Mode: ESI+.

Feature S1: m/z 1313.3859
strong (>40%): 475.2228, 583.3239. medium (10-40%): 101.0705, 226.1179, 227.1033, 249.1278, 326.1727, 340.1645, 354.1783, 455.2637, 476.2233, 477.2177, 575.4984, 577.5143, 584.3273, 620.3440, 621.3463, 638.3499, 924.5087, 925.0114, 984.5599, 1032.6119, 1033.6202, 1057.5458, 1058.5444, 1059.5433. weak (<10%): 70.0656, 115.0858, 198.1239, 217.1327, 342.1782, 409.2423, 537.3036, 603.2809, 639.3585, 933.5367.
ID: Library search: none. No formula scored well. By mass alone: 115.0858 C5H11N2O+, 101.0705 C4H9N2O+, 70.0656 C4H8N+. Retention 5.1 min.

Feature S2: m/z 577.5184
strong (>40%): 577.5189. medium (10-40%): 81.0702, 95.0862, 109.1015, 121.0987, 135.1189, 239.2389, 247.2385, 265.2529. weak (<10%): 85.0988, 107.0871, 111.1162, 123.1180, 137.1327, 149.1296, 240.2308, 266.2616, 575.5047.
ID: Ion formula probably C37H69O4+. Retention 8.5 min.
Annotated peaks: m/z 81.0702 C6H9+; m/z 95.0862 C7H11+; m/z 109.1015 C8H13+; m/z 111.1162 C8H15+; m/z 123.1180 C9H15+; m/z 137.1327 C10H17+; m/z 239.2389 C16H31O+; m/z 265.2529 C18H33O+; m/z 577.5189 C37H69O4+ precursor

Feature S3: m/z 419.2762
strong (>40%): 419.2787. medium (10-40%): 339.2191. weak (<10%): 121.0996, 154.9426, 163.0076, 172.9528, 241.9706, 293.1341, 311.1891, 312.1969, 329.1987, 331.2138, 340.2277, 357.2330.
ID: Ion formula probably C23H40NaO5+. This ion alone may not settle the call. Retention 7.3 min.

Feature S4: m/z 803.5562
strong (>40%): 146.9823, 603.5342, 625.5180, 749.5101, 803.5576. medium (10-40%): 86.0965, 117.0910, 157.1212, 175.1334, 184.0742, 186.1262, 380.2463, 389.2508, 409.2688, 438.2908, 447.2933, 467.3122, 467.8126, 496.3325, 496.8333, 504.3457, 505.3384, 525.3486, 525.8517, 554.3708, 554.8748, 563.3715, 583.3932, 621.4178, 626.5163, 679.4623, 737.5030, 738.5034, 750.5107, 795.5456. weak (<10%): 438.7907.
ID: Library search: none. No formula scored well. By mass alone: 86.0965 C5H12N+. Retention 9.6 min.

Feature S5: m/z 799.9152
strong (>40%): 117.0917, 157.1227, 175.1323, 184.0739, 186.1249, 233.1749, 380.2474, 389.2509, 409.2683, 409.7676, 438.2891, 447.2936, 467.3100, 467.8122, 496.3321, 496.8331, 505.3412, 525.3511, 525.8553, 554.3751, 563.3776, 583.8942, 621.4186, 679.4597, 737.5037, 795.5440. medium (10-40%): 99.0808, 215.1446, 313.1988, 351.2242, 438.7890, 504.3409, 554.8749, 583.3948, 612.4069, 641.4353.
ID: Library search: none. No formula scored well. By mass alone: 117.0917 C6H13O2+. Retention 9.6 min.

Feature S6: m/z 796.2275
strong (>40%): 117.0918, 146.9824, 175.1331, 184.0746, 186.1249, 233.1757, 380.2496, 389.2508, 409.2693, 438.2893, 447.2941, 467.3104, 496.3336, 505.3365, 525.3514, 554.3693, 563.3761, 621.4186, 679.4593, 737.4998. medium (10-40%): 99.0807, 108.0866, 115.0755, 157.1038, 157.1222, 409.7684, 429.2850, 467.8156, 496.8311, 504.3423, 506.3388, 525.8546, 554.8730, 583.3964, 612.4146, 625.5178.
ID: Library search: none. No formula scored well. By mass alone: 117.0918 C6H13O2+. Retention 9.6 min.

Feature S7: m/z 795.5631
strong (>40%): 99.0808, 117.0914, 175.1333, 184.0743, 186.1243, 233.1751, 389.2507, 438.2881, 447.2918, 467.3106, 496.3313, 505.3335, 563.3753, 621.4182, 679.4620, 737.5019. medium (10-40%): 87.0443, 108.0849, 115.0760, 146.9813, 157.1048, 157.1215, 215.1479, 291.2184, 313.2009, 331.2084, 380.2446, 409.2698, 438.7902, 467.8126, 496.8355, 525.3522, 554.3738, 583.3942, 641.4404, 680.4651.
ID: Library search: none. No formula scored well. By mass alone: 115.0760 C6H11O2+, 87.0443 C4H7O2+. Retention 9.7 min.

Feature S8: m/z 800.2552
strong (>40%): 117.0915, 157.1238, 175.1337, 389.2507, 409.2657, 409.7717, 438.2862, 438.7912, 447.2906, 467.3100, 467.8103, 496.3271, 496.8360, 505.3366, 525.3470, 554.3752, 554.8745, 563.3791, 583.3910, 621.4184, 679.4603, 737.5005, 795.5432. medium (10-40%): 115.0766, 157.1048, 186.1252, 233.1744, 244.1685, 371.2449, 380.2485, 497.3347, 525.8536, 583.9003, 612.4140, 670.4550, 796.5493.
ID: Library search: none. No formula scored well. By mass alone: 115.0766 C6H11O2+. Retention 10.3 min.

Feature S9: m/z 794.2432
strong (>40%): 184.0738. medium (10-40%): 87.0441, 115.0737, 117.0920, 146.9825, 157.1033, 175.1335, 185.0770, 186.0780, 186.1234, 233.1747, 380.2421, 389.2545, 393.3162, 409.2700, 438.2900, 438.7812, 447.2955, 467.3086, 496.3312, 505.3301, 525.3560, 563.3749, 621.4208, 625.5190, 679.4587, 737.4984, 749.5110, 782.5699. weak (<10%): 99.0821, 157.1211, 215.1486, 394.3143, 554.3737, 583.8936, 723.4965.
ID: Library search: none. No formula scored well. By mass alone: 117.0920 C6H13O2+, 87.0441 C4H7O2+. Retention 9.3 min.

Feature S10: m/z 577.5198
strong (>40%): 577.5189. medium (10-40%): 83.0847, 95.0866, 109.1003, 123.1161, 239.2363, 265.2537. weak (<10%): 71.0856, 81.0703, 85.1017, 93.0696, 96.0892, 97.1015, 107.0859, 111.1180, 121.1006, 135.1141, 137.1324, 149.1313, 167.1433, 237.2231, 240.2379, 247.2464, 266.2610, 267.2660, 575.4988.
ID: Ion formula probably C37H69O4+. Retention 8.0 min.
Annotated peaks: m/z 71.0856 C5H11+; m/z 81.0703 C6H9+; m/z 83.0847 C6H11+; m/z 85.1017 C6H13+; m/z 93.0696 C7H9+; m/z 95.0866 C7H11+; m/z 97.1015 C7H13+; m/z 107.0859 C8H11+; m/z 111.1180 C8H15+; m/z 121.1006 C9H13+; m/z 123.1161 C9H15+; m/z 137.1324 C10H17+; m/z 167.1433 C11H19O+; m/z 237.2231 C16H29O+; m/z 239.2363 C16H31O+; m/z 265.2537 C18H33O+; m/z 577.5189 C37H69O4+ precursor

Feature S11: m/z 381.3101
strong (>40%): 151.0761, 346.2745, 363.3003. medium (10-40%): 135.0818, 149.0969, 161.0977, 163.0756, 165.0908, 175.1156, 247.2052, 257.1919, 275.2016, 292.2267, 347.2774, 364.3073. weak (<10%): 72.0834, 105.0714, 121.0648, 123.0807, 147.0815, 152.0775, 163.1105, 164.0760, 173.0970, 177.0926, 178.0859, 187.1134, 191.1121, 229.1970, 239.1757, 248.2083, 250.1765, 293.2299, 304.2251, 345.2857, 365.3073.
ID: Ion formula probably C22H41N2O3+. (p = 0.55). Retention 5.2 min.
Annotated peaks: m/z 121.0648 C8H9O+; m/z 123.0807 C8H11O+; m/z 147.0815 C10H11O+; m/z 149.0969 C10H13O+; m/z 151.0761 C9H11O2+; m/z 163.0756 C10H11O2+; m/z 165.0908 C10H13O2+; m/z 173.0970 C12H13O+; m/z 177.0926 C11H13O2+; m/z 178.0859 C10H12NO2+; m/z 187.1134 C13H15O+; m/z 239.1757 C13H23N2O2+; m/z 247.2052 C17H27O+; m/z 292.2267 C18H30NO2+; m/z 346.2745 C22H36NO2+; m/z 363.3003 C22H39N2O2+; m/z 364.3073 C22H40N2O2+•

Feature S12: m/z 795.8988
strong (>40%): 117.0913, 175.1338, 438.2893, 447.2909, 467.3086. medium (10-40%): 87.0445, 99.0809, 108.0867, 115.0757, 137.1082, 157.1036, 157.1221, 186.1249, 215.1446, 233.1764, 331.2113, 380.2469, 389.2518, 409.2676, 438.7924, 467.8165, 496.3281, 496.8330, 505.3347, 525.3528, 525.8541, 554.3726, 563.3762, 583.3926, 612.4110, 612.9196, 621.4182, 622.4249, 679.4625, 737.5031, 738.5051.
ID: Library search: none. No formula scored well. By mass alone: 137.1082 C8H13N2+, 87.0445 C4H7O2+. Retention 10.2 min.

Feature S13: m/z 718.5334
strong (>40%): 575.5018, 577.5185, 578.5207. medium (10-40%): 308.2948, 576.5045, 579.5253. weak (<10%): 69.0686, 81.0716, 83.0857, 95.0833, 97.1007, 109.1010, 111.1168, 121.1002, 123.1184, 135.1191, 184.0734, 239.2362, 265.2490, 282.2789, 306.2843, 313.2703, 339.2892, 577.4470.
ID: C39H77NO8P+; most likely C39H76NO8P as [M+H]+. No structure assigned. Likely class: Glycerophospholipids. A better scan would help confirm this. (p = 0.88). Retention 7.0 min.
Annotated peaks: m/z 239.2362 C16H31O+; m/z 308.2948 C20H38NO+; m/z 339.2892 C21H39O3+; m/z 575.5018 C37H67O4+; m/z 577.5185 C37H69O4+

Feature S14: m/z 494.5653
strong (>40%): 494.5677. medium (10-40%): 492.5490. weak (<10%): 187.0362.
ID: Ion formula C34H72N+; adduct and structure open. Retention 10.3 min.

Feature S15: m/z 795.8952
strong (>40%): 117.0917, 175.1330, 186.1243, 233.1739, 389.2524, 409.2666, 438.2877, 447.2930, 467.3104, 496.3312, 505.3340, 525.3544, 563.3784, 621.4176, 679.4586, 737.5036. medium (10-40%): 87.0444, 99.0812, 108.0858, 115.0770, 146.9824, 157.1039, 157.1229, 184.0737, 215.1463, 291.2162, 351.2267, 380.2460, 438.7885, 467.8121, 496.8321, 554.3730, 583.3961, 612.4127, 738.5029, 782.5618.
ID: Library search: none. No formula scored well. By mass alone: 117.0917 C6H13O2+, 99.0812 C6H11O+, 87.0444 C4H7O2+. Retention 9.7 min.

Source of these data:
Source given for the study: food metagenome
MS platform: maXis
Study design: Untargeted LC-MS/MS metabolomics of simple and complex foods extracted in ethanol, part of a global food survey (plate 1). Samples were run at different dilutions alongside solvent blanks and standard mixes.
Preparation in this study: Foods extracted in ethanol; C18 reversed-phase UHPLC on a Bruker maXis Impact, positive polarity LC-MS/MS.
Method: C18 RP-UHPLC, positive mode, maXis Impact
Extract: ethanol
Dose: 10x dilution
Material: food
Title: FOOD Project - Plate 1
